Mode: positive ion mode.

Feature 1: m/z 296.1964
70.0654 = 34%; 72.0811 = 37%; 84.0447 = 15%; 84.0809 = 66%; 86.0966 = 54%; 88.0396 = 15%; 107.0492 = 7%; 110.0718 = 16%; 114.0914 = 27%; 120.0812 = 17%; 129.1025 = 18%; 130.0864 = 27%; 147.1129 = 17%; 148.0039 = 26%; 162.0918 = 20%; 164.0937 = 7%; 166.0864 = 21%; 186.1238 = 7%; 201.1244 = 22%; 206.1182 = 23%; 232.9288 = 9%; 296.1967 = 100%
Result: By mass alone: 120.0812 C8H10N+, 88.0396 C3H6NO2+, 86.0966 C5H12N+, 84.0809 C5H10N+, 84.0447 C4H6NO+, 72.0811 C4H10N+, 70.0654 C4H8N+. Commonly read as 120.0812 (phenylalanine immonium), 86.0966 (leucine or isoleucine immonium), 84.0809 (lysine or pipecolate immonium), though other structures fit. Tentative formulas, best first: C15H26N3O3+ 0.47. RT = 56 s

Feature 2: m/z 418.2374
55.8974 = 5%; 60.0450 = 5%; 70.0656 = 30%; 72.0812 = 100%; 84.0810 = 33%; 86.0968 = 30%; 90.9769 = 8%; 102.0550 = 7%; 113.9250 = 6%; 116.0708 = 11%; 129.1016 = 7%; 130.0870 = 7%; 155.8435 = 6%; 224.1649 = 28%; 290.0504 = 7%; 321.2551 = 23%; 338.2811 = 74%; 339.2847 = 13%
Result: Mass differences fit SO3 to 338.2811. By mass alone: 116.0708 C5H10NO2+, 102.0550 C4H8NO2+, 86.0968 C5H12N+, 84.0810 C5H10N+, 72.0812 C4H10N+, 70.0656 C4H8N+, 60.0450 C2H6NO+. Commonly read as 86.0968 (leucine or isoleucine immonium), 84.0810 (lysine or pipecolate immonium), 70.0656 (proline immonium), though other structures fit. Tentative formulas, best first: C19H36N3O5S+ 0.15. RT = 56 s

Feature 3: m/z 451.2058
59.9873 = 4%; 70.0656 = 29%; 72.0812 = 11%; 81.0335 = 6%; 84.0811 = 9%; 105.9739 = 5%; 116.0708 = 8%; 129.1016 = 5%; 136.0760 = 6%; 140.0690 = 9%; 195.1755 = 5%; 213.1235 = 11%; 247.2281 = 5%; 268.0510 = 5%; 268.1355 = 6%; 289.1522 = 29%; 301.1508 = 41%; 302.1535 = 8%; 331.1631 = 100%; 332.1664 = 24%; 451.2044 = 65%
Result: Mass differences fit C6H10O5 to 289.1522. By mass alone: 116.0708 C5H10NO2+, 84.0811 C5H10N+, 72.0812 C4H10N+, 70.0656 C4H8N+. Commonly read as 70.0656 (proline immonium), though other structures fit. RT = 55 s

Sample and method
Source: Mus musculus
Acquired on: Q Exactive
Preparation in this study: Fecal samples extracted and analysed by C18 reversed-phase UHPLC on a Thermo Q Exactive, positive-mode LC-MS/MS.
Run details: material: feces; treatment: control (no sleep disruption); medium: regular chow diet; time: day 4 of sleep disruption; strain: C57BL/6N; latitude and longitude as deposited: 42.06 N, 87.67 W; method: C18 RP UHPLC, Q Exactive, positive mode
Title: ONR MouseStudy
MassIVE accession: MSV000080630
